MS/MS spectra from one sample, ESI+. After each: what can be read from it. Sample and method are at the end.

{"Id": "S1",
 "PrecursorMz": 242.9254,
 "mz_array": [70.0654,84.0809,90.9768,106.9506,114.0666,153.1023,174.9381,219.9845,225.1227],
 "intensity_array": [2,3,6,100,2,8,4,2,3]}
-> Likely inorganic or metal-containing ion. Retention time: 17 s.

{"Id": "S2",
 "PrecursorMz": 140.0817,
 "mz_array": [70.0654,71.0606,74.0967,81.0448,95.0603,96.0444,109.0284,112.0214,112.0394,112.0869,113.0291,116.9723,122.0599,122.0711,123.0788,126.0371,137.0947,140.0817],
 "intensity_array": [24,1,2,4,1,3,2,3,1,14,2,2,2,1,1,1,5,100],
 "ion": ["C4H8N+ (C2H2N2O lost)","C3H7N2+ (C3H3NO lost)","","C4H5N2+ (C2H5NO lost)","C5H7N2+ (CH3NO lost)","C5H6NO+ (CH4N2 lost)","","","","C5H10N3+ (CO lost)","","","","C6H8N3+ (H2O lost)","","","","C6H10N3O+ precursor"]}
-> C6H10N3O+; most likely C6H9N3O as [M+H]+. No structure assigned. Retention time: 25 s.

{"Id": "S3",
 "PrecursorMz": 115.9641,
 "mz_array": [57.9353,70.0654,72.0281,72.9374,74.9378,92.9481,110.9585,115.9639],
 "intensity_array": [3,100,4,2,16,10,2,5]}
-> Reads as nickel adduct ion (NiC2H4NO+). A better scan would help confirm this. Retention time: 14 s.

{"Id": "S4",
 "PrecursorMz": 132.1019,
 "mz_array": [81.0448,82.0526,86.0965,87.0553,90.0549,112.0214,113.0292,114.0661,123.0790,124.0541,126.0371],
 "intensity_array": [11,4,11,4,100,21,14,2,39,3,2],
 "ion": ["","","C5H12N+ (CH2O2 lost)","","C3H8NO2+ (C3H6 lost)","","","","","",""]}
-> The ion is C6H14NO2+. A better scan would help confirm this. Retention time: 19 s.

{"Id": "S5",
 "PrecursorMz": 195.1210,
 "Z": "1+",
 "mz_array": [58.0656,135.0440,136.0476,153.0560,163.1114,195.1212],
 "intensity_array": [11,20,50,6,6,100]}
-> The ion is C11H16NO2+. The selected precursor is its M+1 isotope peak. Retention time: 10 s.

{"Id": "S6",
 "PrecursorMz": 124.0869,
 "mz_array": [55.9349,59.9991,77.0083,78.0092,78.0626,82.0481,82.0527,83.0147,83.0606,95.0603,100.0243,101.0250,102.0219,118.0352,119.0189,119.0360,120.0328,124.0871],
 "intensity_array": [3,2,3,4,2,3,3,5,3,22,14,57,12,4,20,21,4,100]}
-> The ion is C6H10N3+. A better scan would help confirm this. Much of the strong signal is not assigned to this ion. Retention time: 14 s.

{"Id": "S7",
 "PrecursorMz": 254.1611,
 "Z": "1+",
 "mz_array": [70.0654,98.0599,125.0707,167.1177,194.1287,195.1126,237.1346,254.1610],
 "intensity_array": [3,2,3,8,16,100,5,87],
 "ion": ["","","","C9H15N2O+ (C2H5N3O lost)","C10H16N3O+ (CH4N2O lost)","C10H15N2O2+ (CH5N3 lost)","C11H17N4O2+ (NH3 lost)","C11H20N5O2+ precursor"]}
-> Tentatively Verpacamide A, NC(N)=NCCCC1NC(=O)C2CCCN2C1=O or a related isomer (C11H19N5O2, [M+H]+). Retention time: 25 s.
Possible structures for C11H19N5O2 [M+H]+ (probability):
  0.60 Verpacamide A, NC(N)=NCCCC1NC(=O)C2CCCN2C1=O
  0.40 other

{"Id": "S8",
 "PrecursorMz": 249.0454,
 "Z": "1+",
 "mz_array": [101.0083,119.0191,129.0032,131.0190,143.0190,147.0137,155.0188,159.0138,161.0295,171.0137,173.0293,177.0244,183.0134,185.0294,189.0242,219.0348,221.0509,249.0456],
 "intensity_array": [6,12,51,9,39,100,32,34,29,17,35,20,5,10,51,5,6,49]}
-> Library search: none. No formula scored well. Precursor loses C2H4O2 to 189.0242, CH2O2 + H2O to 185.0294. Retention time: 20 s.

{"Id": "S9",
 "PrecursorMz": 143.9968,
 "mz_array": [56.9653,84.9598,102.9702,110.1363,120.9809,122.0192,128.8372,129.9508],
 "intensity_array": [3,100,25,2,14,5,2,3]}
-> Likely inorganic or metal-containing ion. Retention time: 8 s.

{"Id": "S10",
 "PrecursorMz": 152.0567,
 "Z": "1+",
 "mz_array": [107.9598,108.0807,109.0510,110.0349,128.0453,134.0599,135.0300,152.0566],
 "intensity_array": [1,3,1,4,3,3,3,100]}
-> The ion is C5H6N5O+. Retention time: 21 s.

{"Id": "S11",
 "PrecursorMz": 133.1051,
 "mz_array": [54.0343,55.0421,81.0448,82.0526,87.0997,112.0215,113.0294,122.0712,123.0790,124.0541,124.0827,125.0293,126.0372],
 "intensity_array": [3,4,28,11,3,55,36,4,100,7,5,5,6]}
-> Ion formula probably C6H14NO2+. The selected precursor is its M+1 isotope peak. Retention time: 24 s.

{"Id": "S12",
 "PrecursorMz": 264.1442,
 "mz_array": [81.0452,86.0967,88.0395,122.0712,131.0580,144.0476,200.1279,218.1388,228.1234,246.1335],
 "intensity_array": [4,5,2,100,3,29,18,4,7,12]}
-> Ion formula probably C11H22NO6+. Retention time: 26 s.

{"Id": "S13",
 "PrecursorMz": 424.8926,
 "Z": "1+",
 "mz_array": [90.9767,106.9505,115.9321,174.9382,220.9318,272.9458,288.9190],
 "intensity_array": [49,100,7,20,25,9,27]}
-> Likely inorganic or metal-containing ion. Retention time: 17 s.

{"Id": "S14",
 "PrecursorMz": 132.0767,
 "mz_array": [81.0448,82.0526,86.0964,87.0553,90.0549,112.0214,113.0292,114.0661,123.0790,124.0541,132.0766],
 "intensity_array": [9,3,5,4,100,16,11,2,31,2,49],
 "ion": ["","","","","C3H8NO2+ (CH2N2 lost)","","","","","","C4H10N3O2+ precursor"]}
-> Likely Creatine, CN(CC(=O)O)C(=N)N (C4H9N3O2, [M+H]+). Retention time: 19 s.
Possible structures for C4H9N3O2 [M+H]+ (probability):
  0.86 Creatine, CN(CC(=O)O)C(=N)N
  0.14 other

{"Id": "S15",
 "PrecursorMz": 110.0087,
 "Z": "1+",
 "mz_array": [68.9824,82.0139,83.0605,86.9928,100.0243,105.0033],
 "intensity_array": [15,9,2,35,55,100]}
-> Reads as magnesium adduct ion (MgC3H4NO2+). Retention time: 14 s.

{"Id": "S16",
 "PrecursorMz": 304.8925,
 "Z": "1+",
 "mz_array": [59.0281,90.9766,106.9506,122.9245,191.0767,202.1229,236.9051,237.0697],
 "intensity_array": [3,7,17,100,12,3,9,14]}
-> Likely inorganic or metal-containing ion. Retention time: 17 s.

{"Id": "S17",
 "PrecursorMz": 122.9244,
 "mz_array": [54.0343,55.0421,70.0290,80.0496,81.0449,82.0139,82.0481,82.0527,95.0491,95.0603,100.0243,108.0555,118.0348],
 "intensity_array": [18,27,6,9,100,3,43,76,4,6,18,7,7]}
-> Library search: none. No formula scored well. Retention time: 18 s.

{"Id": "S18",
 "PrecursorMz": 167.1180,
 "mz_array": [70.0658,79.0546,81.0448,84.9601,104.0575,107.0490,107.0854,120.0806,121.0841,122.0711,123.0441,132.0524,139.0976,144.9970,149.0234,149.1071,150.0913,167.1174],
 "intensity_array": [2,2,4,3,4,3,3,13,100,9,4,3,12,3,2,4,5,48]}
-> Ion formula probably C9H15N2O+. Retention time: 27 s.

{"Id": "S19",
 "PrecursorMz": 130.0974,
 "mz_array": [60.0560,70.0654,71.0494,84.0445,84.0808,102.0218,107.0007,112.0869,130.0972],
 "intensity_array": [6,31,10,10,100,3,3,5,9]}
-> The ion is C5H12N3O+. May be an in-source fragment. Retention time: 21 s.

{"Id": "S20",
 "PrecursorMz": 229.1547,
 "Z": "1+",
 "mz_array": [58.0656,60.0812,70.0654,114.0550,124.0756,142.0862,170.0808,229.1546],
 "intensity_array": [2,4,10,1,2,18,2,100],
 "ion": ["C3H8N+","C3H10N+ protonated trimethylamine","C4H8N+ pyrrolinium (proline/pyrrolidine immonium)","C5H8NO2+","C7H10NO+","C7H12NO2+ (C4H9NO lost)","C8H12NO3+ (C3H9N lost)","C11H21N2O3+ precursor"]}
-> Likely Tmap, CC(C(=O)N1CCCC1C(=O)[O-])[N+](C)(C)C (C11H21N2O3, [M]+). Class: Carboxylic acids and derivatives. Retention time: 18 s.
Possible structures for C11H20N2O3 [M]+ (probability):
  0.71 Tmap, CC(C(=O)N1CCCC1C(=O)[O-])[N+](C)(C)C
  0.29 other

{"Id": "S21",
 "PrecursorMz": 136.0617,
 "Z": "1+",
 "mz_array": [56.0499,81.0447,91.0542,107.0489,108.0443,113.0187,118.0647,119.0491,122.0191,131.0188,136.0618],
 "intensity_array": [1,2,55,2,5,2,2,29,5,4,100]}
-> The ion is C5H6N5+. Retention time: 22 s.

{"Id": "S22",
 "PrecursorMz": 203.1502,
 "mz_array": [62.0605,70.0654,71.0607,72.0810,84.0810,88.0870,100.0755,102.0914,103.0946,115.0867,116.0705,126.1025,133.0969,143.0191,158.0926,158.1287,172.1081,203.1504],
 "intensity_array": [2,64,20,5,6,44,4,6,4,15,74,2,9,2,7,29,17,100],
 "ion": ["","C4H8N+","C3H7N2+","C4H10N+","C5H10N+","C3H10N3+","C5H10NO+","C5H12NO+","","C5H11N2O+ (C3H8N2O lost)","C5H10NO2+ (C3H9N3 lost)","","C5H13N2O2+ (C3H6N2 lost)","","C6H12N3O2+ (C2H7N lost)","C7H16N3O+ (CH3NO lost)","C7H14N3O2+ (CH5N lost)","C8H19N4O2+ precursor"]}
-> Tentatively Symmetric dimethylarginine, CN=C(NC)NCCCC(N)C(=O)O (C8H18N4O2, [M+H]+). Retention time: 21 s.
Possible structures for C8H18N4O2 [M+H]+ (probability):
  0.52 Symmetric dimethylarginine, CN=C(NC)NCCCC(N)C(=O)O
  0.12 N,N-dimethylarginine, [H]N=C(NCCCC(N)C(=O)O)N(C)C
  0.36 other

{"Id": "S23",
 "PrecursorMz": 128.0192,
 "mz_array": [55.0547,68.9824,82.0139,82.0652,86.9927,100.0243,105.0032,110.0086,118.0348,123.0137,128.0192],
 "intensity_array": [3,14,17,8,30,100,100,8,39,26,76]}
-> Reads as magnesium adduct ion (MgC3H6NO3+). Retention time: 15 s.

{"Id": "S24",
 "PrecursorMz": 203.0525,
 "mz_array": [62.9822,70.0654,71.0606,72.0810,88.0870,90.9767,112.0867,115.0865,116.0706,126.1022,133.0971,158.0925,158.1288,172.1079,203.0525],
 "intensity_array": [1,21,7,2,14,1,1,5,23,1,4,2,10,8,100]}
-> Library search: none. No formula scored well. Low-mass fragments fit 71.0606 C3H7N2+. Retention time: 15 s.

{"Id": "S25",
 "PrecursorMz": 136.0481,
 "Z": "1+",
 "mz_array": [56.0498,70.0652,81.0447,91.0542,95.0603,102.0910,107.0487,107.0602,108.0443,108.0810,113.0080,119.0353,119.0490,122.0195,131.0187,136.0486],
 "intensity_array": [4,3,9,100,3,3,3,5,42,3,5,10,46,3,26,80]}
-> The ion is C4H7N3NaO+. This ion alone may not settle the call. Retention time: 17 s.

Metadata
Source given for the study: environmental samples
Acquired on: Q Exactive
Method: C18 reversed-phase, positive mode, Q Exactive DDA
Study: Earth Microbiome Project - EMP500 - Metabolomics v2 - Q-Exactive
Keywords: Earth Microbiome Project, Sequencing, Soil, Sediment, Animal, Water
